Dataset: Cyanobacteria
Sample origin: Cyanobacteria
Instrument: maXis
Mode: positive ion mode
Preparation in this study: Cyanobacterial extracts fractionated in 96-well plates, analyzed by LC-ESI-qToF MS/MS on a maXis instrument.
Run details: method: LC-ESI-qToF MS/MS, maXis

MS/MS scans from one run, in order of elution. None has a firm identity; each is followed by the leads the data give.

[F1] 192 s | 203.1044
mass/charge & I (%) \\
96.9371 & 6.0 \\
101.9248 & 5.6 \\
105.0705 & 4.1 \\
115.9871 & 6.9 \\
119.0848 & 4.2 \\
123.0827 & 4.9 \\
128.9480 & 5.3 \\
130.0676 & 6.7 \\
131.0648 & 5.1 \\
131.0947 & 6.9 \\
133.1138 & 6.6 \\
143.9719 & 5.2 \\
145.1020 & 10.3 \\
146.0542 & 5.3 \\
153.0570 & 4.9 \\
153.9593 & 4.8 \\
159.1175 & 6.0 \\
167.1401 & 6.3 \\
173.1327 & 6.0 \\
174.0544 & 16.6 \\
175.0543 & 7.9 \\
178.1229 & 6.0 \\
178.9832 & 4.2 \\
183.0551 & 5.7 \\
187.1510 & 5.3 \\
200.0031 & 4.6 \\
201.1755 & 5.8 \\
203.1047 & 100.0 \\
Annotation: Ion formula C11H16NaO2+; adduct and structure open. Another ion of the same compound would help confirm this.

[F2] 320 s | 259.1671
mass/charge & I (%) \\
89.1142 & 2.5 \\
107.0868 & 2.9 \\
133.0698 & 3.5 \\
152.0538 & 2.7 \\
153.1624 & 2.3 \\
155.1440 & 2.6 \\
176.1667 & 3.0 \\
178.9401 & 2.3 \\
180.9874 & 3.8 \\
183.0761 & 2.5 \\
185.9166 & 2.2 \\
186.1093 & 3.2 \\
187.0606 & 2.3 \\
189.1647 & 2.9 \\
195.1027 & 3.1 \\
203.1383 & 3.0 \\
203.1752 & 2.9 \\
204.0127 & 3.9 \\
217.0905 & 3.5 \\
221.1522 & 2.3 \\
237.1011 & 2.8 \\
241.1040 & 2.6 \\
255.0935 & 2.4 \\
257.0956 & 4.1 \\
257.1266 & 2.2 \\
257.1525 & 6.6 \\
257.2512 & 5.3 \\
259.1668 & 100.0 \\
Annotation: Ion formula C15H24NaO2+; adduct and structure open. Another ion of the same compound would help confirm this.

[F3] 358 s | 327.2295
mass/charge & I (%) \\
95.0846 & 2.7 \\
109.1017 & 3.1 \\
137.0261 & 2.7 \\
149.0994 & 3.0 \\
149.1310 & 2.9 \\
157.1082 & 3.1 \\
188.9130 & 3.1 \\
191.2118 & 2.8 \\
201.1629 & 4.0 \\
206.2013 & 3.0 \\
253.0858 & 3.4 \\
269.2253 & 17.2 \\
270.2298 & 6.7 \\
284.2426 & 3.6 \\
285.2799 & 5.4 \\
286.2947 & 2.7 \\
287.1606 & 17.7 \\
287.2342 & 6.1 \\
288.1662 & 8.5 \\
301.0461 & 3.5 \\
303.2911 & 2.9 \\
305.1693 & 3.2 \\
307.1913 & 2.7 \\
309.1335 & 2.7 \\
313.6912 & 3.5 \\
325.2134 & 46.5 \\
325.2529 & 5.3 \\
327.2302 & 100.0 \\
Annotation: Ion formula probably C22H31O2+. A better scan would help confirm this.

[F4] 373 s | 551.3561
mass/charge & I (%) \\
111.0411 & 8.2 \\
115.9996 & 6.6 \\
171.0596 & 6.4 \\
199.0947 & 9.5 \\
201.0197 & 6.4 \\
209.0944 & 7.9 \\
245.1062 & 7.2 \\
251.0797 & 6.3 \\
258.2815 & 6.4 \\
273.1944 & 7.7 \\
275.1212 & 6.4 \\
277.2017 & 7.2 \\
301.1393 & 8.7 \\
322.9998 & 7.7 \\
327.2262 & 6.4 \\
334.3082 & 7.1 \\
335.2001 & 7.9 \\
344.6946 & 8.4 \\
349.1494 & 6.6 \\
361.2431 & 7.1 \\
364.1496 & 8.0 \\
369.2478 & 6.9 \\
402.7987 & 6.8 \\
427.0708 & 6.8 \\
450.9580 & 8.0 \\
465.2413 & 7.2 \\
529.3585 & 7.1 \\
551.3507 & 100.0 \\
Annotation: Ion formula probably C29H52NaO8+. Another ion of the same compound would help confirm this.

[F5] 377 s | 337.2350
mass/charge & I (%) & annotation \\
105.0723 & 3.4 &  \\
121.1059 & 2.9 &  \\
138.0623 & 2.3 &  \\
147.1187 & 2.9 &  \\
149.0926 & 14.4 & C8H14NaO+ (C10H20O3 lost) \\
150.0923 & 2.8 &  \\
162.1035 & 2.5 &  \\
165.0882 & 7.3 & C8H14NaO2+ (C10H20O2 lost) \\
167.1037 & 3.4 &  \\
175.1137 & 4.5 & C12H15O+ (C6H19NaO3 lost) \\
187.1488 & 2.6 &  \\
194.1312 & 3.1 &  \\
209.1130 & 2.3 &  \\
213.1769 & 2.5 &  \\
223.1322 & 3.8 &  \\
227.1731 & 2.4 &  \\
234.1279 & 3.5 &  \\
235.1313 & 100.0 & C12H20NaO3+ (C6H14O lost) \\
236.1324 & 9.5 &  \\
237.1383 & 5.3 &  \\
243.1756 & 2.9 &  \\
271.1146 & 2.9 &  \\
271.2162 & 2.6 &  \\
277.1786 & 3.2 &  \\
319.2276 & 8.7 & C18H32NaO3+ (H2O lost) \\
320.2243 & 5.1 &  \\
335.2245 & 3.3 &  \\
337.2343 & 59.4 & C18H34NaO4+ precursor \\
Annotation: A weak lead: FA 18:1;O2, C18H34O4, [M+Na]+. (p = 0.55)

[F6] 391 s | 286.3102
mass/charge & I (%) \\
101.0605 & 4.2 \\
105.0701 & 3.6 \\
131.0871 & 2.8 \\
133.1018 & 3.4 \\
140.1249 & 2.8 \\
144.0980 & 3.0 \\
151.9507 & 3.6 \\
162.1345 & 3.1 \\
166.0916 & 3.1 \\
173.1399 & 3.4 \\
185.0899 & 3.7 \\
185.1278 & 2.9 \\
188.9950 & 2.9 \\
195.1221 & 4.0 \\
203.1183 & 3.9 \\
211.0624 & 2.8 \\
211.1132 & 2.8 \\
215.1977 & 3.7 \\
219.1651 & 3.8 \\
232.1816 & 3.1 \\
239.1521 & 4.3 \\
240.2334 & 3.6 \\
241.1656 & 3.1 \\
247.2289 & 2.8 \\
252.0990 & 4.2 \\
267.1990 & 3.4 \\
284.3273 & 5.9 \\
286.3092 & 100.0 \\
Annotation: Ion formula probably C18H40NO+. A better scan would help confirm this.

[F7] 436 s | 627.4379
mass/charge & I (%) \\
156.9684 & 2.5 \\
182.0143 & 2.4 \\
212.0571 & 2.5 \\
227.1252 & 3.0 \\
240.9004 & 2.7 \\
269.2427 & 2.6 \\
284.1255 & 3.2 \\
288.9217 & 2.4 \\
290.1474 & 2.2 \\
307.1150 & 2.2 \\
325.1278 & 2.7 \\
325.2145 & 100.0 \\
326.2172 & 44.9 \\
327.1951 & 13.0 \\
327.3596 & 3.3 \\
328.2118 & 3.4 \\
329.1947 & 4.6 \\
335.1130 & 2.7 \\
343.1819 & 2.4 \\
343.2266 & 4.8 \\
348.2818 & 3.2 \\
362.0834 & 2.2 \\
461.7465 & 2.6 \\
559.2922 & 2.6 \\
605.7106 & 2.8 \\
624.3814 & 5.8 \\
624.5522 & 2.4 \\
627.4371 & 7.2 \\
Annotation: Ion formula C40H60NaO4+; adduct and structure open. A better scan would help confirm this. (p = 0.96)

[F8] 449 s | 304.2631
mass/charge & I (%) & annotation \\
93.0710 & 1.1 & C7H9+ \\
109.1043 & 1.0 &  \\
110.0600 & 4.7 & C6H8NO+ (C14H26 lost) \\
131.0963 & 1.2 &  \\
136.1169 & 0.9 &  \\
137.1360 & 1.0 &  \\
147.1258 & 0.8 &  \\
161.1300 & 1.0 &  \\
163.1456 & 2.2 &  \\
166.1226 & 10.2 & C10H16NO+ (C10H18 lost) \\
167.1249 & 1.9 &  \\
168.1281 & 0.8 &  \\
189.1648 & 0.7 & C14H21+ (C6H13NO lost) \\
190.1293 & 0.8 &  \\
201.1284 & 1.3 &  \\
219.1359 & 0.8 &  \\
220.1631 & 1.3 &  \\
221.1730 & 1.2 &  \\
222.1951 & 0.8 &  \\
234.1841 & 0.9 & C15H24NO+ (C5H10 lost) \\
239.1787 & 0.9 &  \\
248.1770 & 0.8 &  \\
266.1367 & 0.9 &  \\
269.2294 & 0.8 & C20H29+ (H2O + NH3 lost) \\
285.2184 & 2.7 &  \\
290.6931 & 0.9 &  \\
302.2464 & 1.5 &  \\
304.2632 & 100.0 & C20H34NO+ precursor \\
Annotation: Ion formula probably C20H34NO+. A better scan would help confirm this. (p = 0.72).
Possible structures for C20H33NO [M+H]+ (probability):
  Phenylethylamide 303.3, CCCCCCCCCCCC(=O)NCCc1ccccc1: 20%
  3-phenyl-N-undecylpropanamide, CCCCCCCCCCCNC(=O)CCc1ccccc1: 3%
  something else: 77%

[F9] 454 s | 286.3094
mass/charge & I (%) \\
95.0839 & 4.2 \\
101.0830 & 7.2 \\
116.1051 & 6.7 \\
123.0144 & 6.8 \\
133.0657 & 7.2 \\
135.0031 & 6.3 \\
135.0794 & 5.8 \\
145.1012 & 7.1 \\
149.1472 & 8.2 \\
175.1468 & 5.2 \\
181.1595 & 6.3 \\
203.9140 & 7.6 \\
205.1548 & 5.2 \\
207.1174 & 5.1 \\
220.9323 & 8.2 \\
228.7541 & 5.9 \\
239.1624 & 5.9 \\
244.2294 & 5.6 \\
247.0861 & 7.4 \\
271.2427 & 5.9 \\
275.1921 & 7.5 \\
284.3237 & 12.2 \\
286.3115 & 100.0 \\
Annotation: Ion formula probably C18H40NO+. A better scan would help confirm this.

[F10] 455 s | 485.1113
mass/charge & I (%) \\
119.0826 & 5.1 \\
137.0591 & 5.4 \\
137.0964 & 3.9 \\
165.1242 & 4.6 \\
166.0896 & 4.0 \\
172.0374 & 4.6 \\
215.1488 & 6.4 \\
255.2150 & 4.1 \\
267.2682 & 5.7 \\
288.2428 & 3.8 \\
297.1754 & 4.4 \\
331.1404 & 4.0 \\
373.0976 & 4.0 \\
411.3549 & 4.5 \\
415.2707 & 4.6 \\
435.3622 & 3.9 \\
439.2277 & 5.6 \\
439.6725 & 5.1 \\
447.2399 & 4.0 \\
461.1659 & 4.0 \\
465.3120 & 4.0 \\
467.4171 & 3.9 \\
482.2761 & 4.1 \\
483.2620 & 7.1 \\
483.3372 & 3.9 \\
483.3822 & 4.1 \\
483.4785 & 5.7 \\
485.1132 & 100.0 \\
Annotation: Ion formula probably C23H21F3N2NaO3S+. Another ion of the same compound would help confirm this.

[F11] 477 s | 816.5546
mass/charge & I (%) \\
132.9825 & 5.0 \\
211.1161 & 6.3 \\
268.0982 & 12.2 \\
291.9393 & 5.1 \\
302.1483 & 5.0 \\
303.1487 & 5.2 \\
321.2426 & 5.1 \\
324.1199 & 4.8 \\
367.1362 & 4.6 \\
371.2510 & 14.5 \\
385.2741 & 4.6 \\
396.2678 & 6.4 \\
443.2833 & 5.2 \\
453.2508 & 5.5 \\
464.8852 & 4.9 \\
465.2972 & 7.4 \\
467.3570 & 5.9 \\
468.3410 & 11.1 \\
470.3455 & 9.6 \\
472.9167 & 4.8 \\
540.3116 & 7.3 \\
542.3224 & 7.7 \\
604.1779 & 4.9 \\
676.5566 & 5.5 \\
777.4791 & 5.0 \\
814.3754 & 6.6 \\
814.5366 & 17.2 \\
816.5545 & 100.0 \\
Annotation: Ion formula probably C44H80O11P+. The selected precursor is its M+1 isotope peak. (p = 0.50)

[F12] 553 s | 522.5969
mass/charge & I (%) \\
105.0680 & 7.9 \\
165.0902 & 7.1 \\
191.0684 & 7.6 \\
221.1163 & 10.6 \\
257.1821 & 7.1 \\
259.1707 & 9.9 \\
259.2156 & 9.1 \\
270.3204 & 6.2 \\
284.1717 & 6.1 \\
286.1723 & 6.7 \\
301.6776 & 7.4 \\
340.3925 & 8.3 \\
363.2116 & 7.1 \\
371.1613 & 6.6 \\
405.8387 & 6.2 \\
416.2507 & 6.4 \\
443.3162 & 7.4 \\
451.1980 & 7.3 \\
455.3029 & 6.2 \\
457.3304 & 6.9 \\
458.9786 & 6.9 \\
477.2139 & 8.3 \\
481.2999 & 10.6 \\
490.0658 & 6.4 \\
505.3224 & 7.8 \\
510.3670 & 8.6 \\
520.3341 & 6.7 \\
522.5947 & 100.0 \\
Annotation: Ion formula probably C36H76N+.

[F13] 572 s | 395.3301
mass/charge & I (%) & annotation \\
109.1043 & 5.9 &  \\
123.1185 & 5.9 & C9H15+ \\
125.1318 & 20.7 & C9H17+ \\
157.0985 & 11.3 &  \\
163.1535 & 6.9 &  \\
199.1473 & 10.1 & C15H19+ (C13H24O lost) \\
201.1273 & 6.9 & C14H17O+ (C14H26 lost) \\
211.1574 & 11.2 &  \\
215.1895 & 6.8 &  \\
225.1625 & 7.2 & C17H21+ (C11H22O lost) \\
229.1599 & 8.8 & C16H21O+ (C12H22 lost) \\
251.1801 & 27.5 & C19H23+ (C9H20O lost) \\
252.1877 & 6.1 &  \\
269.1916 & 11.7 & C19H25O+ (C9H18 lost) \\
269.2278 & 8.9 & C20H29+ (C8H14O lost) \\
270.1931 & 7.8 &  \\
271.2097 & 9.7 &  \\
272.2125 & 12.1 &  \\
293.2293 & 7.9 & C22H29+ (C6H14O lost) \\
307.2421 & 10.6 & C23H31+ (C5H12O lost) \\
311.2361 & 6.9 & C22H31O+ (C6H12 lost) \\
325.2523 & 11.9 & C23H33O+ (C5H10 lost) \\
335.2700 & 11.8 & C25H35+ (C3H8O lost) \\
377.3205 & 25.4 & C28H41+ (H2O lost) \\
378.3176 & 10.7 &  \\
393.2104 & 47.9 &  \\
393.3254 & 6.7 &  \\
395.3291 & 100.0 & C28H43O+ precursor \\
Annotation: Ion formula probably C28H43O+. (p = 0.57).
Possible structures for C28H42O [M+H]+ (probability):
  CC(C)C(C)C=CC(C)C1CCC2C3=CC=C4CC(O)C=CC4(C)C3CCC21C: 12%
  dehydroergosterol, CC(C)C(C)C=CC(C)C1CCC2C3=CC=C4CC(O)CCC4(C)C3=CCC21C: 9%
  24-methylcholesta-5,7,14,22-tetraen-3beta-ol, CC(C)C(C)C=CC(C)C1CC=C2C3=CC=C4CC(O)CCC4(C)C3CCC21C: 7%
  something else: 72%

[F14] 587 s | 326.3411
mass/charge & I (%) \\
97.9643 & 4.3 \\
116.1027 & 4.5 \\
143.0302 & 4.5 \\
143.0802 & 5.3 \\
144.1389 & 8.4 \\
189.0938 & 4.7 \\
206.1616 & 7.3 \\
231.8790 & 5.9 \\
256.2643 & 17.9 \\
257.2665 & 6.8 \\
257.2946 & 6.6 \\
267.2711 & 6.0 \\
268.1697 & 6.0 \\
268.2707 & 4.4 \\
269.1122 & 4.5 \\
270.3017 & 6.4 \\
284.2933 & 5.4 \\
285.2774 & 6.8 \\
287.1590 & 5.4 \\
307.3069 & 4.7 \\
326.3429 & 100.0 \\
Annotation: Ion formula probably C21H44NO+. A better scan would help confirm this.

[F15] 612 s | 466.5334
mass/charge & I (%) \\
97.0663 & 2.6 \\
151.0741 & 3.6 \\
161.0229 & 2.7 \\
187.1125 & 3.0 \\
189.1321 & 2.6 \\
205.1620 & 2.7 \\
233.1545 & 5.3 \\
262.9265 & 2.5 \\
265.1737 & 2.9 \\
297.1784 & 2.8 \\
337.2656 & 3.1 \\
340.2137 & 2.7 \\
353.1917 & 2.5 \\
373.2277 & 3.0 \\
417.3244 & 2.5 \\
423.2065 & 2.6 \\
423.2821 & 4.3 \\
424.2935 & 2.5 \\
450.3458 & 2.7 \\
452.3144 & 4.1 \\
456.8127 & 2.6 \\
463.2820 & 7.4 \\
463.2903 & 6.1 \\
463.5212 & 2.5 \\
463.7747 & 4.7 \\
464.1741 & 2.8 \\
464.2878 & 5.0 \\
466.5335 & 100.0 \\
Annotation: Ion formula probably C32H68N+. A better scan would help confirm this.

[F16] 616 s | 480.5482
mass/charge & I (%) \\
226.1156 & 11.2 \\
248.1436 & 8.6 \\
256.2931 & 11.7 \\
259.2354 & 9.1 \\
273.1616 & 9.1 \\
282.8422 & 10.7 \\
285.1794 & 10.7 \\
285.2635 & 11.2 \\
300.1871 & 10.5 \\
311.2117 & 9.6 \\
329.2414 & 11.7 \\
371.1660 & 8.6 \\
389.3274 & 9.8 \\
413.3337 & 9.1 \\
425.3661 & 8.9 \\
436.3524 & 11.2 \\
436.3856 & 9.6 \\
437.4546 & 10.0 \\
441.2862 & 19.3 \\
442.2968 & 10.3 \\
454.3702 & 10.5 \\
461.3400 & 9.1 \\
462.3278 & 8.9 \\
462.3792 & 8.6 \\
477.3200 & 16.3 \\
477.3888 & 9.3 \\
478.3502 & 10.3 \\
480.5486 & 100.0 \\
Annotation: Ion formula probably C33H70N+. A better scan would help confirm this. Much of the strong signal is not assigned to this ion.

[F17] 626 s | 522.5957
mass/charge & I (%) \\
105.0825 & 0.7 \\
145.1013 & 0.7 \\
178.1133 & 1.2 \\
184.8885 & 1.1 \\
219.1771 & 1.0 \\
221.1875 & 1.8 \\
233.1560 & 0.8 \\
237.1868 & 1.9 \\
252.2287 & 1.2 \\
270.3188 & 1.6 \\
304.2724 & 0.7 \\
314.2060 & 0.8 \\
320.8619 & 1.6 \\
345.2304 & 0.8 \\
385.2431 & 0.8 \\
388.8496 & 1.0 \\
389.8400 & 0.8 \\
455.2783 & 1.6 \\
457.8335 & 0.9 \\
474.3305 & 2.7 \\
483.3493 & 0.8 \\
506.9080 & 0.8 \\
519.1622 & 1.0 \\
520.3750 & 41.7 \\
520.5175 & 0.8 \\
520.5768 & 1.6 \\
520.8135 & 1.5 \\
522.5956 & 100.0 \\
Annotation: Ion formula probably C36H76N+. A better scan would help confirm this.

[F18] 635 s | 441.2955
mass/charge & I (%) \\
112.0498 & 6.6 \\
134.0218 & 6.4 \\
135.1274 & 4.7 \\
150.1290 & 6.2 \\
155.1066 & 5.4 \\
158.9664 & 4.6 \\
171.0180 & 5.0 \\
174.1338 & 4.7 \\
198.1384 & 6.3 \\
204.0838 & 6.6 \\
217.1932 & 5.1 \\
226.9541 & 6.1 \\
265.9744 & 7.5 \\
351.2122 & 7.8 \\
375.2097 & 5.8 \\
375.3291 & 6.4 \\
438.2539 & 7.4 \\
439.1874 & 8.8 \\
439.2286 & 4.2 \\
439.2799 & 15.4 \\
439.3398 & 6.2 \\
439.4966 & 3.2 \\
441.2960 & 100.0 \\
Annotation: Ion formula probably C26H42NaO4+. A better scan would help confirm this.

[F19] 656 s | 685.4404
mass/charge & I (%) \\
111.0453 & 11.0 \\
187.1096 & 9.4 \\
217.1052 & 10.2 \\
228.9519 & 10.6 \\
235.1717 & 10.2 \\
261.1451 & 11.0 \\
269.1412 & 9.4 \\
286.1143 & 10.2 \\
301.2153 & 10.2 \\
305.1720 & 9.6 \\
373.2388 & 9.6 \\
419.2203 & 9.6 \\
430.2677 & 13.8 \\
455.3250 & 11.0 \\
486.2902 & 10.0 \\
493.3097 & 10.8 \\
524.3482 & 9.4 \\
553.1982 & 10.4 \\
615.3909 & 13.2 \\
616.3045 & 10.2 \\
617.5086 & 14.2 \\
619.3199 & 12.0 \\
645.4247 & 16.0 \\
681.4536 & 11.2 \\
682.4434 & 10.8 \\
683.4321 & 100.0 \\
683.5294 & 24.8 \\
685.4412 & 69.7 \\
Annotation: Ion formula probably C42H63NaO4P+. Another ion of the same compound would help confirm this.
